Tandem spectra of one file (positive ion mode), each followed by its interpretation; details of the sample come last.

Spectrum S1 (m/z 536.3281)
strong (>30%): 87.0446 [C4H7O2+] 89.0602 [C4H9O2+]
medium (5-30%): 74.0969 113.0600 [C6H9O2+] 131.0705 [C6H11O3+] 133.0861 [C6H13O3+] 167.0549 [C5H11O6+] 299.0618
weak (<5%): 59.0498 69.0343 73.0290 73.0655 91.0578 95.0497 117.0914 177.1130 221.7944 344.9771
Identity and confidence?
C22H50NO13+; most likely C22H46O13 as [M+NH4]+. No structure assigned. (p = 0.82). Elutes at 198 s.

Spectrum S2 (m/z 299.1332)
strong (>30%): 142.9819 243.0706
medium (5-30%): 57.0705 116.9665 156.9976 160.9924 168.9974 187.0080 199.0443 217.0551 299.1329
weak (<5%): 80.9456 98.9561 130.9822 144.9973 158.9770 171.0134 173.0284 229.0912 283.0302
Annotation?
Neutral losses: C4H8 to 243.0706. Small ions: 57.0705 C4H9+. No formula scored well. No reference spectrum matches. Elutes at 199 s.

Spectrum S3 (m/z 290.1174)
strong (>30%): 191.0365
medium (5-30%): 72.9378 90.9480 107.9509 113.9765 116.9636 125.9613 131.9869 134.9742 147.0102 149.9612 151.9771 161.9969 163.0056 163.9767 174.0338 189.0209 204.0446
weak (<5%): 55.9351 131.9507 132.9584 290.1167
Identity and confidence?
Candidate ion formulas, none certain: C11H20N3O4S+ (score 0.08, explains 69%). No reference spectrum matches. Elutes at 200 s.

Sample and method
Acquired on: Q Exactive HF
Preparation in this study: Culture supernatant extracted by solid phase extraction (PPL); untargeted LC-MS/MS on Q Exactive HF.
Study design: Exo-metabolomics of culture supernatant from iron oxidizing bacteria, compared with medium blanks. Supernatants were solid phase extracted and analysed by untargeted LC-MS/MS.
This injection: run type: medium control; extract: solid phase extraction (PPL)
Data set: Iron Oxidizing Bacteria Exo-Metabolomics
